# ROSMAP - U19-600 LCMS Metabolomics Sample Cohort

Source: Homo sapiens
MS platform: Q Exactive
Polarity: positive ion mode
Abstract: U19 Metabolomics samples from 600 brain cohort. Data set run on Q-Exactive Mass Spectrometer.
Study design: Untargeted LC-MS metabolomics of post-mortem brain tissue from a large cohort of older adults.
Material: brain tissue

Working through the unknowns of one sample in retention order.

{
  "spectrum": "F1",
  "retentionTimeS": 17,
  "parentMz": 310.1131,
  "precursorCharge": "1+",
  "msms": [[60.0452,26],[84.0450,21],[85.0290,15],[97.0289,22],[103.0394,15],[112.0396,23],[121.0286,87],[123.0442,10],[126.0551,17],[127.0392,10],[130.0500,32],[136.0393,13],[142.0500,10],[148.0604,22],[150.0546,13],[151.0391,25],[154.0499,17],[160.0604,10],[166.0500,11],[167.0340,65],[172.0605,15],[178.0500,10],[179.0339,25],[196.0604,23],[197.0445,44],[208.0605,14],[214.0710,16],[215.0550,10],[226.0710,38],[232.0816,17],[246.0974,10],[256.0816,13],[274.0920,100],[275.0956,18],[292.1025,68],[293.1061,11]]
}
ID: Tentatively N-acetylneuraminate, CC(=O)NC1C(O)CC(O)(C(=O)O)OC1C(O)C(O)CO (C11H19NO9, [M+H]+). Likely class: Organooxygen compounds. Estimated probability 0.65.
Peak assignments: 60.0452 C2H6NO+; 84.0450 C4H6NO+; 85.0290 C4H5O2+; 97.0289 C5H5O2+; 103.0394 C4H7O3+; 112.0396 C5H6NO2+; 121.0286 C7H5O2+; 123.0442 C7H7O2+; 126.0551 C6H8NO2+; 127.0392 C6H7O3+; 130.0500 C5H8NO3+; 136.0393 C7H6NO2+; 142.0500 C6H8NO3+; 148.0604 C5H10NO4+; 150.0546 C8H8NO2+; 151.0391 C8H7O3+; 154.0499 C7H8NO3+; 160.0604 C6H10NO4+; 166.0500 C8H8NO3+; 167.0340 C8H7O4+; 172.0605 C7H10NO4+; 178.0500 C9H8NO3+; 179.0339 C9H7O4+; 196.0604 C9H10NO4+; 197.0445 C9H9O5+; 208.0605 C10H10NO4+; 214.0710 C9H12NO5+ loss of C2H8O4; 215.0550 C9H11O6+ loss of C2H9NO3; 226.0710 C10H12NO5+ loss of CH8O4; 232.0816 C9H14NO6+ loss of C2H6O3; 246.0974 C10H16NO6+ loss of CH2O2 + H2O; 256.0816 C11H14NO6+ loss of 3 H2O; 274.0920 C11H16NO7+ loss of 2 H2O; 292.1025 C11H18NO8+ loss of H2O
Possible structures for C11H19NO9 [M+H]+ (probability): 65% N-acetylneuraminate, CC(=O)NC1C(O)CC(O)(C(=O)O)OC1C(O)C(O)CO; 6% Aceneuramic acid, CC(=O)NC(C(O)CC(=O)C(=O)O)C(O)C(O)C(O)CO; 29% none of these

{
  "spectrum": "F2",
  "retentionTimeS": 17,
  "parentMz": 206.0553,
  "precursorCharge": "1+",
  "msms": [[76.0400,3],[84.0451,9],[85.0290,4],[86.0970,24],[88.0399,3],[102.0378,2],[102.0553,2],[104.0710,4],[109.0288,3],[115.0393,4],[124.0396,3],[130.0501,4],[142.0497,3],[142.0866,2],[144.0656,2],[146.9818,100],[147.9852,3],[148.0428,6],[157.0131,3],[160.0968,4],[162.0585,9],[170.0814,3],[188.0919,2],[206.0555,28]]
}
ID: Tentatively Phosphocholine, C[N+](C)(C)CCOP(=O)([O-])O (C5H14NO4P, [M+Na]+). Estimated probability 0.57.
Peak assignments: 84.0451 C4H6NO+; 86.0970 C5H12N+; 146.9818 C2H5NaO4P+ loss of C3H9N; 206.0555 C5H14NNaO4P+ (precursor)
Possible structures for C5H14NO4P [M+Na]+ (probability): 57% Phosphocholine, C[N+](C)(C)CCOP(=O)([O-])O; 43% none of these

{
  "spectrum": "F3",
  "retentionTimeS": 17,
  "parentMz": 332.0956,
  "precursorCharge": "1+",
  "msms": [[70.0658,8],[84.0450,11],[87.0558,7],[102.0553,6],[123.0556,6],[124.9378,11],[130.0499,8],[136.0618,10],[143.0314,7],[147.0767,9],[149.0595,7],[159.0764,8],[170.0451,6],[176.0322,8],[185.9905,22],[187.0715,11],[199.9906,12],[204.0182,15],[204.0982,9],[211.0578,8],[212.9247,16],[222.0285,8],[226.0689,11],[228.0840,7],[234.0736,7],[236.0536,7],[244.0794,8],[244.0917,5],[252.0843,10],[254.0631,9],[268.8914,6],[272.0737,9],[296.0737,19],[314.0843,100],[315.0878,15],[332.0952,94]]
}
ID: The ion is C11H19NNaO9+.

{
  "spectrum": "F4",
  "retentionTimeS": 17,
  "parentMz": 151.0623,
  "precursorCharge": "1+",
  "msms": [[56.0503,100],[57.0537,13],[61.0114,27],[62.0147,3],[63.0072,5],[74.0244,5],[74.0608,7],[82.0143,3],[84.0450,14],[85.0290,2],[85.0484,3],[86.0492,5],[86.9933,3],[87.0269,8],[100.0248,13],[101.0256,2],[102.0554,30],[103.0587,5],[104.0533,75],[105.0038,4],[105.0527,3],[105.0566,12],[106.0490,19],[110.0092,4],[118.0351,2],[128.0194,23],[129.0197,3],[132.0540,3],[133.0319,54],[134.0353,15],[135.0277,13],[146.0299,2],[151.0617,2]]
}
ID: Tentatively Methionine, CSCCC(N)C(=O)O (C5H11NO2S, [M+H]+). The selected precursor is its M+1 isotope peak. Estimated probability 0.66.

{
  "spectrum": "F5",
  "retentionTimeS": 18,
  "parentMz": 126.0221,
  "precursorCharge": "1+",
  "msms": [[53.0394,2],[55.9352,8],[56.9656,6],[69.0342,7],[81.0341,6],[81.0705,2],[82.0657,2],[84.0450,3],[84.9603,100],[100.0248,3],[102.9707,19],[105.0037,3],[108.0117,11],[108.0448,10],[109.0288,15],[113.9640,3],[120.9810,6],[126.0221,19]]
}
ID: The ion is C2H8NO3S+. Much of the strong signal is not assigned to this ion.

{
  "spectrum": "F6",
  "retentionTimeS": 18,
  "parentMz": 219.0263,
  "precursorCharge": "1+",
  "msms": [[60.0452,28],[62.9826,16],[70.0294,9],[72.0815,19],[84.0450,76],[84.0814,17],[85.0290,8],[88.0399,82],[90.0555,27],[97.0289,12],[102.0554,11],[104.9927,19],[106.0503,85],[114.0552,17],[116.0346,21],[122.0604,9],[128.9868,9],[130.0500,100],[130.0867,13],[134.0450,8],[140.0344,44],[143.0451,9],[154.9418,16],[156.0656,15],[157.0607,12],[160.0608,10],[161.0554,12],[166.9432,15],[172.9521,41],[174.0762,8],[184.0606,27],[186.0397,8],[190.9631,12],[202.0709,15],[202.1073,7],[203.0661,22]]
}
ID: Small ions: 143.0451 C5H7N2O3+, 140.0344 C6H6NO3+, 130.0500 C5H8NO3+, 116.0346 C4H6NO3+, 114.0552 C5H8NO2+, 102.0554 C4H8NO2+, 97.0289 C5H5O2+, 88.0399 C3H6NO2+, 85.0290 C4H5O2+. Formula: undetermined. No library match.

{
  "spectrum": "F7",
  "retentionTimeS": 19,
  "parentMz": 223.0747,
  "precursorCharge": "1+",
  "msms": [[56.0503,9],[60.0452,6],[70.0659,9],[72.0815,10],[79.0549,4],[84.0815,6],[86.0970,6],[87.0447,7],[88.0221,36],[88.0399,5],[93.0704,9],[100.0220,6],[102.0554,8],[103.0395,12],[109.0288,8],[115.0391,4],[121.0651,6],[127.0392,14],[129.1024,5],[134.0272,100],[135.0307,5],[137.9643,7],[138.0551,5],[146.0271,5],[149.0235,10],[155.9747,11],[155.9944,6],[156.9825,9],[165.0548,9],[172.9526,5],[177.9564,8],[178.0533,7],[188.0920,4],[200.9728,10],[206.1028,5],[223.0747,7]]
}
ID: Likely Cystathionine, NC(CCSCC(N)C(=O)O)C(=O)O (C7H14N2O4S, [M+H]+). Likely class: Carboxylic acids and derivatives. Estimated probability 0.77.
Peak assignments: 56.0503 C3H6N+; 60.0452 C2H6NO+; 70.0659 C4H8N+; 72.0815 C4H10N+; 79.0549 C6H7+; 84.0815 C5H10N+; 86.0970 C5H12N+; 87.0447 C4H7O2+; 88.0221 C3H6NS+; 88.0399 C3H6NO2+; 93.0704 C7H9+; 100.0220 C4H6NS+; 102.0554 C4H8NO2+ (piece *CCC(N)C(=O)O); 103.0395 C4H7O3+; 109.0288 C6H5O2+; 127.0392 C6H7O3+ loss of CH8N2OS; 129.1024 C6H13N2O+ loss of CH2O3S; 134.0272 C4H8NO2S+ loss of C3H7NO2; 138.0551 C7H8NO2+ loss of H7NO2S; 146.0271 C5H8NO2S+ loss of C2H7NO2; 178.0533 C6H12NO3S+ loss of CH3NO; 223.0747 C7H15N2O4S+ (precursor)
Possible structures for C7H14N2O4S [M+H]+ (probability): 77% Cystathionine, NC(CCSCC(N)C(=O)O)C(=O)O; 23% none of these

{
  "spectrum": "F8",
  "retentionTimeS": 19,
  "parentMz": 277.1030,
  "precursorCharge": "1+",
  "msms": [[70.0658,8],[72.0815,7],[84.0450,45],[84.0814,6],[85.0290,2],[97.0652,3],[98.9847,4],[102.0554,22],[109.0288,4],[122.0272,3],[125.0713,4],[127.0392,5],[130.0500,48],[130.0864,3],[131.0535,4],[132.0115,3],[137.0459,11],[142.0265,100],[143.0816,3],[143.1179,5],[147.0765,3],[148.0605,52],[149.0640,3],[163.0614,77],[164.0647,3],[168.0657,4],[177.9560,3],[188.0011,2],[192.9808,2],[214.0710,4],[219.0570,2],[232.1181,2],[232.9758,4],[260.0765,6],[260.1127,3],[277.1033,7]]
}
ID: Tentatively .gamma.-Glutamyl-L-glutamic Acid, NC(CCC(=O)NC(CCC(=O)O)C(=O)O)C(=O)O (C10H16N2O7, [M+H]+). Estimated probability 0.58.
Peak assignments: 70.0658 C4H8N+; 72.0815 C4H10N+; 84.0450 C4H6NO+; 84.0814 C5H10N+; 102.0554 C4H8NO2+; 125.0713 C6H9N2O+; 127.0392 C6H7O3+; 130.0500 C5H8NO3+; 142.0265 C6H6O4+•; 143.1179 C7H15N2O+; 148.0605 C5H10NO4+; 163.0614 C6H11O5+; 168.0657 C8H10NO3+; 260.0765 C10H14NO7+ loss of NH3; 277.1033 C10H17N2O7+ (precursor)
Possible structures for C10H16N2O7 [M+H]+ (probability): 58% .gamma.-Glutamyl-L-glutamic Acid, NC(CCC(=O)NC(CCC(=O)O)C(=O)O)C(=O)O; 11% Glu-glu, NC(CCC(=O)O)C(=O)NC(CCC(=O)O)C(=O)O; 3% 2-[(4-amino-1-carboxy-4-oxobutyl)amino]pentanedioic acid, NC(=O)CCC(NC(CCC(=O)O)C(=O)O)C(=O)O; 28% none of these

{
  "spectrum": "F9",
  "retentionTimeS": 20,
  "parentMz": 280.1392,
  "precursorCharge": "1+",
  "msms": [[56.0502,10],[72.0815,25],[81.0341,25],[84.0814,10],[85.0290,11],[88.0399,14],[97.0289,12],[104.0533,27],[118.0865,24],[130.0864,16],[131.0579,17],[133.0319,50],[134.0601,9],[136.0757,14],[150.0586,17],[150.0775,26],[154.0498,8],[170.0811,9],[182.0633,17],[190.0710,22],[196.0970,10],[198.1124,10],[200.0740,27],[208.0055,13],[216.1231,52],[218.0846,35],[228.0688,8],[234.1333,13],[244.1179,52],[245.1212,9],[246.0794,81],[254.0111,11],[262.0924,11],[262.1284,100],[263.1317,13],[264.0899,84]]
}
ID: Best ion formula, uncertain: C11H22NO7+. Estimated probability 0.54.
Peak assignments: 56.0502 C3H6N+; 72.0815 C4H10N+; 81.0341 C5H5O+; 84.0814 C5H10N+; 85.0290 C4H5O2+; 88.0399 C3H6NO2+; 97.0289 C5H5O2+; 118.0865 C5H12NO2+; 130.0864 C6H12NO2+; 134.0601 C8H8NO+; 136.0757 C8H10NO+; 150.0775 C5H12NO4+; 154.0498 C7H8NO3+; 170.0811 C8H12NO3+; 190.0710 C7H12NO5+ loss of C4H10O2; 196.0970 C10H14NO3+ loss of CH8O4; 198.1124 C10H16NO3+ loss of CH6O4; 216.1231 C10H18NO4+ loss of CH2O2 + H2O; 234.1333 C10H20NO5+ loss of CH2O2; 244.1179 C11H18NO5+ loss of 2 H2O; 262.1284 C11H20NO6+ loss of H2O
Possible structures for C11H21NO7 [M+H]+ (probability): 24% CC(C)C(NC(C=O)C(O)C(O)C(O)CO)C(=O)O; 7% CC(C)C(NCC(=O)C(O)C(O)C(O)CO)C(=O)O; 5% N-(1-Deoxy-1-fructosyl)valine, CC(C)C(NCC1(O)OC(CO)C(O)C1O)C(=O)O; 64% none of these

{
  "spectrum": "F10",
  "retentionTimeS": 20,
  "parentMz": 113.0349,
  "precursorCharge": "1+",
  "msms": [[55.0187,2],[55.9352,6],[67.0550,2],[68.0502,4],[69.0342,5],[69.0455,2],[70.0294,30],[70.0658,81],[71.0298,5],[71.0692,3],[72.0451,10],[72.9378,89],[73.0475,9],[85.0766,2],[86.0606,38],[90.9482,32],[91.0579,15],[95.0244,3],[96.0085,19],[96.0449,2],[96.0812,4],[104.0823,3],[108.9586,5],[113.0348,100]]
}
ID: Best ion formula, uncertain: C4H5N2O2+. Much of the strong signal is not assigned to this ion.

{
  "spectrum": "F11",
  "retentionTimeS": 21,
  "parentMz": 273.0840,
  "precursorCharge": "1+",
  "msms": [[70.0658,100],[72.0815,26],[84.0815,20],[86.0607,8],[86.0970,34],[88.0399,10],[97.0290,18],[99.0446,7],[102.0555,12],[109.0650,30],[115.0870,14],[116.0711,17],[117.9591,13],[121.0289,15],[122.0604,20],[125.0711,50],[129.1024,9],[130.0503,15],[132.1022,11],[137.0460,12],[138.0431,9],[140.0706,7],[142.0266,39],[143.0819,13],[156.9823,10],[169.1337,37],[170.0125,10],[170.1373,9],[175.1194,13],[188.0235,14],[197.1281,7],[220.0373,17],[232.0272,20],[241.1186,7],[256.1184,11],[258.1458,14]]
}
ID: Small ions: 143.0819 C6H11N2O2+, 140.0706 C7H10NO2+, 137.0460 C5H5N4O+, 132.1022 C6H14NO2+, 130.0503 C5H8NO3+, 129.1024 C6H13N2O+, 125.0711 C6H9N2O+, 122.0604 C7H8NO+, 116.0711 C5H10NO2+, 115.0870 C5H11N2O+, 109.0650 C7H9O+, 102.0555 C4H8NO2+, 99.0446 C5H7O2+, 97.0290 C5H5O2+, 88.0399 C3H6NO2+, 86.0970 C5H12N+, 86.0607 C4H8NO+. Often a marker: 86.0970 (leucine or isoleucine immonium); isomers are possible. Formula: undetermined. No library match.

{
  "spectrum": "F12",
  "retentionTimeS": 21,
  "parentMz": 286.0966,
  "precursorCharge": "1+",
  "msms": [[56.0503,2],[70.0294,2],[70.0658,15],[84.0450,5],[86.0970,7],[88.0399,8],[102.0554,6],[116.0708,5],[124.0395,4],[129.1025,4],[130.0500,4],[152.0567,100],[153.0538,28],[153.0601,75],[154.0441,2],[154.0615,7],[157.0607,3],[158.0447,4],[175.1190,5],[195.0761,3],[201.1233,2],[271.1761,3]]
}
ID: Small ions: 116.0708 C5H10NO2+, 102.0554 C4H8NO2+, 88.0399 C3H6NO2+, 86.0970 C5H12N+. Formula: undetermined. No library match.

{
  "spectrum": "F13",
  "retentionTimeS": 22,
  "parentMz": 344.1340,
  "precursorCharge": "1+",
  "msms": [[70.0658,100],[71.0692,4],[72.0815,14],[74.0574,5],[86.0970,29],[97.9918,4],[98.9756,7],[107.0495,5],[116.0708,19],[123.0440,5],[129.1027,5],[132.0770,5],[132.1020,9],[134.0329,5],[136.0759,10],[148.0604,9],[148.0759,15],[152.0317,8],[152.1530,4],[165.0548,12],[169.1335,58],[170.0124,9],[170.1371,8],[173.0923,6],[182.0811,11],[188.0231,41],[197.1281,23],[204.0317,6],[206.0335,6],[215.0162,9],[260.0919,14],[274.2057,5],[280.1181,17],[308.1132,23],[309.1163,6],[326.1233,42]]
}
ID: Likely formula C15H21NO8 ([M+H]+, ion C15H22NO8+). Estimated probability 0.87.
Peak assignments: 70.0658 C4H8N+; 72.0815 C4H10N+; 86.0970 C5H12N+; 107.0495 C7H7O+; 116.0708 C5H10NO2+; 123.0440 C7H7O2+; 132.1020 C6H14NO2+; 136.0759 C8H10NO+; 148.0604 C5H10NO4+; 148.0759 C9H10NO+; 165.0548 C9H9O3+; 182.0811 C9H12NO3+; 260.0919 C14H14NO4+ loss of CH8O4; 280.1181 C14H18NO5+ loss of CH2O2 + H2O; 308.1132 C15H18NO6+ loss of 2 H2O

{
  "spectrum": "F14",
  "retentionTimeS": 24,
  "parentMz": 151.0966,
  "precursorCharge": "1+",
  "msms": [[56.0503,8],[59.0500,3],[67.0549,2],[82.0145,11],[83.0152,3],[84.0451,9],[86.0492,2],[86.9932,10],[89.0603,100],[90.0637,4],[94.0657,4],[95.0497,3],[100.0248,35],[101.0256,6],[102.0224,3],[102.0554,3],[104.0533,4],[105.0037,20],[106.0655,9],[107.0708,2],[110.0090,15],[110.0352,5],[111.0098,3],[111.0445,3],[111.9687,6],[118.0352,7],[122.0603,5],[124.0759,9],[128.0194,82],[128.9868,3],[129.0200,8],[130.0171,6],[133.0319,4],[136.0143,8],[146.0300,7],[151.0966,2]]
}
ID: Likely Triethylene glycol, OCCOCCOCCO (C6H14O4, [M+H]+). Much of the strong signal is not assigned to this ion.

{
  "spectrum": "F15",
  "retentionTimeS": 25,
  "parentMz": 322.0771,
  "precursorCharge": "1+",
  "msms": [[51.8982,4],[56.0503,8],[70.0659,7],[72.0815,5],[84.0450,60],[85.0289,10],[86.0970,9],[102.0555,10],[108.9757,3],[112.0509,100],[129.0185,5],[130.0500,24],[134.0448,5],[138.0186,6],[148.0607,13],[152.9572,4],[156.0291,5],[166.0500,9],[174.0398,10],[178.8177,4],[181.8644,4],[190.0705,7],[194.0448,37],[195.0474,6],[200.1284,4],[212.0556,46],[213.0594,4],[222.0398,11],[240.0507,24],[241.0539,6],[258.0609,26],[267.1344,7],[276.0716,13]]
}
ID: Likely formula C11H15NO10 ([M+H]+, ion C11H16NO10+). Estimated probability 0.98.
Peak assignments: 56.0503 C3H6N+; 70.0659 C4H8N+; 72.0815 C4H10N+; 84.0450 C4H6NO+; 85.0289 C4H5O2+; 86.0970 C5H12N+; 102.0555 C4H8NO2+; 129.0185 C5H5O4+; 130.0500 C5H8NO3+; 134.0448 C4H8NO4+; 138.0186 C6H4NO3+; 148.0607 C5H10NO4+; 156.0291 C6H6NO4+; 166.0500 C8H8NO3+; 174.0398 C6H8NO5+; 190.0705 C7H12NO5+; 194.0448 C9H8NO4+; 212.0556 C9H10NO5+; 222.0398 C10H8NO5+; 240.0507 C10H10NO6+ loss of CH6O4; 258.0609 C10H12NO7+ loss of CH2O2 + H2O; 276.0716 C10H14NO8+ loss of CH2O2
Possible structures for C11H15NO10 [M+H]+ (probability): 6% O=C(O)CCC(NC(=O)CC(O)(CC(=O)O)C(=O)O)C(=O)O; 5% O=C(O)CCC(NC(=O)C(O)(CC(=O)O)CC(=O)O)C(=O)O; 89% none of these

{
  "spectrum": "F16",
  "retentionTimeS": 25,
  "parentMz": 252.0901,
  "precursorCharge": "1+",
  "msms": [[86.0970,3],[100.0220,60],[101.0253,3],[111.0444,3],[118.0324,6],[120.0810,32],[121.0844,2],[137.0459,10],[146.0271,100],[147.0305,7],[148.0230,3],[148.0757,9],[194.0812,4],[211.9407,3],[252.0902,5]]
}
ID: Ranked ion formulas (unconfirmed): C9H18NO5S+, score 0.77. The first would be C9H17NO5S as [M+H]+. Assuming C9H18NO5S+: main product ions: 148.0757 C9H10NO+, 146.0271 C5H8NO2S+, 120.0810 C8H10N+, 118.0324 C4H8NOS+, 100.0220 C4H6NS+. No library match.
